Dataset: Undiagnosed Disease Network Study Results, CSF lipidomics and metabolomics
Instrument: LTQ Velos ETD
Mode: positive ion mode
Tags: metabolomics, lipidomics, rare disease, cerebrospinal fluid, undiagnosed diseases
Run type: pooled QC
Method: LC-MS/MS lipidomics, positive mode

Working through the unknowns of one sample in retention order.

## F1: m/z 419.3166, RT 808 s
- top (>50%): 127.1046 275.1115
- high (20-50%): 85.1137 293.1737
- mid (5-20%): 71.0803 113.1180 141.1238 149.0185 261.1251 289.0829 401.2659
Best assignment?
Tentative composition C26H43O4+. A better scan would help confirm this. Much of the strong signal is not assigned to this ion.

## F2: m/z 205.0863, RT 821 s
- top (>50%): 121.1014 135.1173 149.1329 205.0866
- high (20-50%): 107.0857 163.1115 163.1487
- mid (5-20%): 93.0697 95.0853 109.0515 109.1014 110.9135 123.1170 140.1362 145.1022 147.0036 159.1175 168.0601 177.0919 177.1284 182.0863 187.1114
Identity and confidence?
The ion is C12H13O3+.

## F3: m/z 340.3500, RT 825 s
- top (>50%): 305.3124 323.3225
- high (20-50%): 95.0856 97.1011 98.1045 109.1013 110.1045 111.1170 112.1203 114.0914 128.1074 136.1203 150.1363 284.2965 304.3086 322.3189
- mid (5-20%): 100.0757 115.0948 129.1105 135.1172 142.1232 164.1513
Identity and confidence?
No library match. No confident formula. Mass differences fit NH3 to 323.3225, H2O + NH3 to 305.3124. Low-mass fragments fit 135.1172 C10H15+, 128.1074 C7H14NO+, 111.1170 C8H15+, 109.1013 C8H13+, 100.0757 C5H10NO+, 97.1011 C7H13+, 95.0856 C7H11+.

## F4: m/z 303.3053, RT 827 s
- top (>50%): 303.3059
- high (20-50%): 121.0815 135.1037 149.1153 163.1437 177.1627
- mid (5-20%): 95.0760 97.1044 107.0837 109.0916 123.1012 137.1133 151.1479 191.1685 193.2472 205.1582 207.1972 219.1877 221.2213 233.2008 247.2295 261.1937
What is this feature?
The ion is C22H39+. A better scan would help confirm this. Much of the strong signal is not assigned to this ion.

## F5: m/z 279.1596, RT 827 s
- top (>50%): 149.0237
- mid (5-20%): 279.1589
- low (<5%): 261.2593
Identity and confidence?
Tentatively Dibutyl phthalate, CCCCOC(=O)c1ccccc1C(=O)OCCCC or a related isomer (C16H22O4, [M+H]+). Class: Benzene and substituted derivatives.
Annotated peaks: 279.1589 = precursor; 149.0237 = C8H5O3+
Candidates for C16H22O4 [M+H]+, with the chance of each: 0.52 Dibutyl phthalate, CCCCOC(=O)c1ccccc1C(=O)OCCCC; 0.07 Diisobutyl phthalate, CC(C)COC(=O)c1ccccc1C(=O)OCC(C)C; 0.05 MEHP, CCCCC(CC)COC(=O)c1ccccc1C(=O)O; 0.36 something else

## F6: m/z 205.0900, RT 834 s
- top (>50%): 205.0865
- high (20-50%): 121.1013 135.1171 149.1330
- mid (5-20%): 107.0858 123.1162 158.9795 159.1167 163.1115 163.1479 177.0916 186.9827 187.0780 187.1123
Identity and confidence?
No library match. No confident formula. Low-mass fragments fit 159.1167 C12H15+.

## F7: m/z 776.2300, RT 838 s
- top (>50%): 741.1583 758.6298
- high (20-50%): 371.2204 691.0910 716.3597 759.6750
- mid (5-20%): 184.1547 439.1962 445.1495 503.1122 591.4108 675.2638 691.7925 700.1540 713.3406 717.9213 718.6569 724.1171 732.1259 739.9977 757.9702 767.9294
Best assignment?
Reads as siloxane background ion. A better scan would help confirm this.

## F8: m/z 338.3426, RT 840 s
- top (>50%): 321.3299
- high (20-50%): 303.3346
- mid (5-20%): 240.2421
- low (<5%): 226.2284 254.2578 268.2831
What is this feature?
Tentative composition C22H44NO+. A better scan would help confirm this. Much of the strong signal is not assigned to this ion.

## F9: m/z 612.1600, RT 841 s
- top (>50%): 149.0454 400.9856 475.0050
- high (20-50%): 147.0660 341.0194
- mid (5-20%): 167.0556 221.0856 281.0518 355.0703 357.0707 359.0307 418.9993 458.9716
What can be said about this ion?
Reads as siloxane background ion.

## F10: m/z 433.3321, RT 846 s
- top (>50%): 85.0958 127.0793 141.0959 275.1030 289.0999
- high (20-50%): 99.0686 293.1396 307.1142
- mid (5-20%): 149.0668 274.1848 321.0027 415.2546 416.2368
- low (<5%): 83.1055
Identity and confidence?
Tentative composition C27H45O4+. A better scan would help confirm this. Much of the strong signal is not assigned to this ion.

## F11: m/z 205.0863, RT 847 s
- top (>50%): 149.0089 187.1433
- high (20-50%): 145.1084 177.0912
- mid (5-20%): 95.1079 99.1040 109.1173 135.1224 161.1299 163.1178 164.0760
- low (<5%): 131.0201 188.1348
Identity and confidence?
Tentative composition C12H13O3+. A better scan would help confirm this. Much of the strong signal is not assigned to this ion.

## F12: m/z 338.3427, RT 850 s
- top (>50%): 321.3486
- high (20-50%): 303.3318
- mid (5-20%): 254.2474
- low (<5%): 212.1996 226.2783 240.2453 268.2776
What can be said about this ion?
The ion is C22H44NO+. A better scan would help confirm this. Much of the strong signal is not assigned to this ion.

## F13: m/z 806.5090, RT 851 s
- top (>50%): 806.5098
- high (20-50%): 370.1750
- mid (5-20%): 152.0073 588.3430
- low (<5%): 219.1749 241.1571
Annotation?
Tentatively CC(C)Cc1cc(Cn2c(=O)n(Cc3cc(CC(C)C)c(O)c(C(C)(C)C)c3)c(=O)n(Cc3cc(CC(C)C)c(O)c(C(C)(C)C)c3)c2=O)cc(C(C)(C)C)c1O or a related isomer (C48H69N3O6, [M+Na]+). Class: Benzene and substituted derivatives.
Annotated peaks: 806.5098 = precursor; 370.1750 = C18H25N3NaO4+; 241.1571 = C15H22NaO+; 219.1749 = C15H23O+; 152.0073 = C3H3N3NaO3+
Candidates for C48H69N3O6 [M+Na]+, with the chance of each: 0.30 Irganox 3114, CC(C)(C)c1cc(Cn2c(=O)n(Cc3cc(C(C)(C)C)c(O)c(C(C)(C)C)c3)c(=O)n(Cc3cc(C(C)(C)C)c(O)c(C(C)(C)C)c3)c2=O)cc(C(C)(C)C)c1O; 0.03 CC(C)Cc1cc(Cn2c(=O)n(Cc3cc(CC(C)C)c(O)c(C(C)(C)C)c3)c(=O)n(Cc3cc(CC(C)C)c(O)c(C(C)(C)C)c3)c2=O)cc(C(C)(C)C)c1O; 0.67 something else

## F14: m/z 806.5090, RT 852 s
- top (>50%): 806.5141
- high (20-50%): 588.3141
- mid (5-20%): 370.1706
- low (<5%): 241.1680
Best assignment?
Tentative composition C48H69N3NaO6+. A better scan would help confirm this.

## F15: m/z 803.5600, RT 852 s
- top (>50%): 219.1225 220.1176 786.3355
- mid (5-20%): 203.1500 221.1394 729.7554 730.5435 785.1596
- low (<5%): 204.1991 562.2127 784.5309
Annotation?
Tentative composition C48H73N4O6+. What was isolated is the M+2 isotope of that ion.

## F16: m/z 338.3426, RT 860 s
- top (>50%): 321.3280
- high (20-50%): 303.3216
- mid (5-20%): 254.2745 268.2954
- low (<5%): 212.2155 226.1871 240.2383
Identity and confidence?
The ion is C22H44NO+. A better scan would help confirm this. Much of the strong signal is not assigned to this ion.

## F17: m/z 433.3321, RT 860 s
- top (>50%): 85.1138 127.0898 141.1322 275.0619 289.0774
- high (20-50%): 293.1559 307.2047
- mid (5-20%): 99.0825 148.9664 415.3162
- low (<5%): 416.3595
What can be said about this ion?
Tentative composition C27H45O4+. A better scan would help confirm this. Much of the strong signal is not assigned to this ion.

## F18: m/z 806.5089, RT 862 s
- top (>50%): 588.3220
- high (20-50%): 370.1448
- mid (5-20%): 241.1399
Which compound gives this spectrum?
Ion C48H69N3NaO6+, likely [M+Na]+ of C48H69N3O6; structure open. Class: Benzene and substituted derivatives. A better scan would help confirm this.
Annotated peaks: 588.3220 = C36H43N3NaO3+; 370.1448 = C24H20NO3+; 241.1399 = C8H21N2O6+
Candidates for C48H69N3O6 [M+Na]+, with the chance of each: 0.30 Irganox 3114, CC(C)(C)c1cc(Cn2c(=O)n(Cc3cc(C(C)(C)C)c(O)c(C(C)(C)C)c3)c(=O)n(Cc3cc(C(C)(C)C)c(O)c(C(C)(C)C)c3)c2=O)cc(C(C)(C)C)c1O; 0.70 something else

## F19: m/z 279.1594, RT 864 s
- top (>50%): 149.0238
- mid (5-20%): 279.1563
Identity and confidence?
Ion C16H23O4+, likely [M+H]+ of C16H22O4; structure open. Class: Benzene and substituted derivatives.
Annotated peaks: 149.0238 = C8H5O3+
Candidates for C16H22O4 [M+H]+, with the chance of each: 0.28 Octyl hydrogen phthalate, CCCCCCCCOC(=O)c1ccccc1C(=O)O; 0.07 Dibutyl phthalate, CCCCOC(=O)c1ccccc1C(=O)OCCCC; 0.06 Diisobutyl phthalate, CC(C)COC(=O)c1ccccc1C(=O)OCC(C)C; 0.59 something else

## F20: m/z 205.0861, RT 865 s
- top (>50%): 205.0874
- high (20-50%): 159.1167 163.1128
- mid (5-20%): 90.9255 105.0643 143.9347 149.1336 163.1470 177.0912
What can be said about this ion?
Tentative composition C12H13O3+. A better scan would help confirm this.

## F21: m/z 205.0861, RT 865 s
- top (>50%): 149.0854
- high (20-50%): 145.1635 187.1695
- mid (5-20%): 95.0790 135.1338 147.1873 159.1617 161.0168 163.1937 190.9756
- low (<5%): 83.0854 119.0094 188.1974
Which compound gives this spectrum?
Tentative composition C12H13O3+. A better scan would help confirm this. Much of the strong signal is not assigned to this ion.

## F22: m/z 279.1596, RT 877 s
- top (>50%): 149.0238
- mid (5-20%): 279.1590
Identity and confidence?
Ion C16H23O4+, likely [M+H]+ of C16H22O4; structure open. Class: Benzene and substituted derivatives.
Annotated peaks: 279.1590 = precursor; 149.0238 = C8H5O3+
Candidates for C16H22O4 [M+H]+, with the chance of each: 0.30 Dibutyl phthalate, CCCCOC(=O)c1ccccc1C(=O)OCCCC; 0.07 Diisobutyl phthalate, CC(C)COC(=O)c1ccccc1C(=O)OCC(C)C; 0.07 Octyl hydrogen phthalate, CCCCCCCCOC(=O)c1ccccc1C(=O)O; 0.56 something else
